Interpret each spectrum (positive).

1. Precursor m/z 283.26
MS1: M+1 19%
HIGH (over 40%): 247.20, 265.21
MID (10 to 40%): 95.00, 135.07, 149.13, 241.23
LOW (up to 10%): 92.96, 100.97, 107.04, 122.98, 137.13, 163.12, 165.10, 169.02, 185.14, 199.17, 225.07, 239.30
Best ion formula, uncertain: C18H35O2+. A better scan would help confirm this. tR 94.4 min. Collision energy 35.

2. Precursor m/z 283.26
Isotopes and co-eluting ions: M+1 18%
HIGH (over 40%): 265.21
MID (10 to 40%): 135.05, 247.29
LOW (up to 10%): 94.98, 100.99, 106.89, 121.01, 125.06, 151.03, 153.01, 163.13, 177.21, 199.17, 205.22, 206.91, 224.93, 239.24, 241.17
Best ion formula, uncertain: C18H35O2+. A better scan would help confirm this. tR 94.4 min. Collision energy 35.

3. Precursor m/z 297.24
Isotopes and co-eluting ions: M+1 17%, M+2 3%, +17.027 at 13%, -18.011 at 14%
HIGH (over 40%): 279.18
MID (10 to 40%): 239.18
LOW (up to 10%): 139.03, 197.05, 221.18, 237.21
Composition C18H33O3+; not identified further. A better scan would help confirm this. tR 94.7 min. Collision energy 35.

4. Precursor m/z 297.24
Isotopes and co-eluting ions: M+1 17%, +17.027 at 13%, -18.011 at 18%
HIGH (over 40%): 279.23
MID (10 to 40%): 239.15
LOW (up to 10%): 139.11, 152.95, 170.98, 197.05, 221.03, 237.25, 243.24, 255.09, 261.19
Composition C18H33O3+; not identified further. A better scan would help confirm this. tR 94.8 min. Collision energy 35.

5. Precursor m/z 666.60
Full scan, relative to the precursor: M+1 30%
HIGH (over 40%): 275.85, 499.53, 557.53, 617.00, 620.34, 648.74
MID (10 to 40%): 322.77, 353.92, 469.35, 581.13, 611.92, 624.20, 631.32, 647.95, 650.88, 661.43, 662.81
Likely inorganic or metal-containing ion. tR 94.9 min. Collision energy 35.

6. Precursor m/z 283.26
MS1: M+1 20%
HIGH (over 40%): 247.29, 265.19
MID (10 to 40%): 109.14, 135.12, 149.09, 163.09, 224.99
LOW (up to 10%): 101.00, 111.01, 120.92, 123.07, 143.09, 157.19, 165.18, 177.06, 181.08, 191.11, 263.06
Best ion formula, uncertain: C18H35O2+. A better scan would help confirm this. tR 95.3 min. Collision energy 35.

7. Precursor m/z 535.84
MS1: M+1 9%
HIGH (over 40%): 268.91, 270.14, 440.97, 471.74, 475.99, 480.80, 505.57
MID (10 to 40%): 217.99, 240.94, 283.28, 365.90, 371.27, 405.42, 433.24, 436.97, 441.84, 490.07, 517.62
Likely inorganic or metal-containing ion. tR 95.4 min. Collision energy 35.

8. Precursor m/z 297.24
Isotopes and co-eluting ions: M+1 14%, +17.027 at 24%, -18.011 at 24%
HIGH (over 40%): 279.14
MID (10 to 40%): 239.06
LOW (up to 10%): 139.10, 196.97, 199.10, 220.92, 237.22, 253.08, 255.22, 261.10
Best ion formula, uncertain: C18H33O3+. A better scan would help confirm this. tR 95.5 min. Collision energy 35.

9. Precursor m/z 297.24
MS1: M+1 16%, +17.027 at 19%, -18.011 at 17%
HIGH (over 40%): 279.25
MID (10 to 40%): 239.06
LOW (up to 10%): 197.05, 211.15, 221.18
Best ion formula, uncertain: C18H33O3+. A better scan would help confirm this. tR 95.6 min. Collision energy 35.

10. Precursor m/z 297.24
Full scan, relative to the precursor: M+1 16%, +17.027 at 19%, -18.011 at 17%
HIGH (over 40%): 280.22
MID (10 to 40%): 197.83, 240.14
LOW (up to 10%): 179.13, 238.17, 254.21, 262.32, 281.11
Best ion formula, uncertain: C18H33O3+. A better scan would help confirm this. tR 95.6 min. Collision energy 35.

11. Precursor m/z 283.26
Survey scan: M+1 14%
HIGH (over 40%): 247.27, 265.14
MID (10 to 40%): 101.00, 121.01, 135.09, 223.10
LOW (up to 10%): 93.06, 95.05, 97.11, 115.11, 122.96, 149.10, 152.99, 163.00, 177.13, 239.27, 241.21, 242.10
Best ion formula, uncertain: C18H35O2+. A better scan would help confirm this. tR 95.7 min. Collision energy 35.

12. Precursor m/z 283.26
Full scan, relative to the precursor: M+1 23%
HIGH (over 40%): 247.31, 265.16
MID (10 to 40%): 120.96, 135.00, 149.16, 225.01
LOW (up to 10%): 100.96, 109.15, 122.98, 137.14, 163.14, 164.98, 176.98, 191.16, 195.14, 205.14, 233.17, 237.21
Best ion formula, uncertain: C18H35O2+. A better scan would help confirm this. tR 95.8 min. Collision energy 35.

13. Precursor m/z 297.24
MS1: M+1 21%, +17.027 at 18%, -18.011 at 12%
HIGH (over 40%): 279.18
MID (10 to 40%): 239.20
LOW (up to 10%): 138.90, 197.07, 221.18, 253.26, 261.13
Best ion formula, uncertain: C18H33O3+. A better scan would help confirm this. tR 96.0 min. Collision energy 35.

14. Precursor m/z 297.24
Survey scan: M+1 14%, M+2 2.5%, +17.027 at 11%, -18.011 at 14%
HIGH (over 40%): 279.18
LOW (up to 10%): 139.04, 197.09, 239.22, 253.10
Best ion formula, uncertain: C18H33O3+. A better scan would help confirm this. tR 96.0 min. Collision energy 35.

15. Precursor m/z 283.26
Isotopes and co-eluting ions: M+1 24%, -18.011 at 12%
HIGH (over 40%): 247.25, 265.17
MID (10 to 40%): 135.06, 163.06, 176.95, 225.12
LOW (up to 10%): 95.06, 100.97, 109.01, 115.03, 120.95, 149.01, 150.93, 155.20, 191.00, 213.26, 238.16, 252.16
Best ion formula, uncertain: C18H35O2+. A better scan would help confirm this. tR 96.1 min. Collision energy 35.

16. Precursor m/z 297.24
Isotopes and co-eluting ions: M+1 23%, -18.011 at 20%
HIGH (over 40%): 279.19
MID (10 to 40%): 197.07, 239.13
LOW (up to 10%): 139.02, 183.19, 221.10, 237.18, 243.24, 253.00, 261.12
Best ion formula, uncertain: C18H33O3+. A better scan would help confirm this. tR 96.4 min. Collision energy 35.

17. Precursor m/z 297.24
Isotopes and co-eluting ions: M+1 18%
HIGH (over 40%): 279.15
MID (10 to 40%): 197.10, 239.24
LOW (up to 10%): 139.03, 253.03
Best ion formula, uncertain: C18H33O3+. A better scan would help confirm this. tR 96.5 min. Collision energy 35.

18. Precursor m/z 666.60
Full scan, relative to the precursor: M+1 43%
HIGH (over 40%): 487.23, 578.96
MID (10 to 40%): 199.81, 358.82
Likely inorganic or metal-containing ion. tR 97.0 min. Collision energy 35.

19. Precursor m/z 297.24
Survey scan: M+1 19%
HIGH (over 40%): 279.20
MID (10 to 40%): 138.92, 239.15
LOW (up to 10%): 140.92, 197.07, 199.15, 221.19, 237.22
Best ion formula, uncertain: C18H33O3+. A better scan would help confirm this. tR 97.3 min. Collision energy 35.

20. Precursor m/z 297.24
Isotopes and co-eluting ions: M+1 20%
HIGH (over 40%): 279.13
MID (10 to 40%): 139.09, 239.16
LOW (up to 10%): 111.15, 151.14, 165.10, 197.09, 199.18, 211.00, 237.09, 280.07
Best ion formula, uncertain: C18H33O3+. A better scan would help confirm this. tR 97.3 min. Collision energy 35.

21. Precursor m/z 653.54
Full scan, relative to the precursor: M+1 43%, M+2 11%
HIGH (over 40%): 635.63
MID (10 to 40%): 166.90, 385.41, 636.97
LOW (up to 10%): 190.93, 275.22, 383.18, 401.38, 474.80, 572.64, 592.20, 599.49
Likely inorganic or metal-containing ion. tR 97.4 min. Collision energy 35.

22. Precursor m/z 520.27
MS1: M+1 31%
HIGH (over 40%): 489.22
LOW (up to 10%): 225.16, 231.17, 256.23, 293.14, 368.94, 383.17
Best ion formula, uncertain: C27H34N7O4+. tR 97.9 min. Collision energy 35.

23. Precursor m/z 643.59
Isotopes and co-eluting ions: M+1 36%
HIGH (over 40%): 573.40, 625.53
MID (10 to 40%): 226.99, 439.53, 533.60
Likely inorganic or metal-containing ion. tR 98.0 min. Collision energy 35.

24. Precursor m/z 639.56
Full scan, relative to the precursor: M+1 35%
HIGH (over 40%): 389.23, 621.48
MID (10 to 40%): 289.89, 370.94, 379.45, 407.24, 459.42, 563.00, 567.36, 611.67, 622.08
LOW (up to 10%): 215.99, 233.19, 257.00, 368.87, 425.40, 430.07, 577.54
Best ion formula, uncertain: C39H75O6+. Another ion of the same compound would help confirm this. tR 98.2 min. Collision energy 35.

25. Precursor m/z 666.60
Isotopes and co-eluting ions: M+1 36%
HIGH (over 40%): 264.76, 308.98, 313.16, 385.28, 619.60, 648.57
Likely inorganic or metal-containing ion. tR 98.2 min. Collision energy 35.

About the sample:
Instrument: LTQ-FT (Thermo Fisher Scientific)
Run details: a blank or control run
Dataset: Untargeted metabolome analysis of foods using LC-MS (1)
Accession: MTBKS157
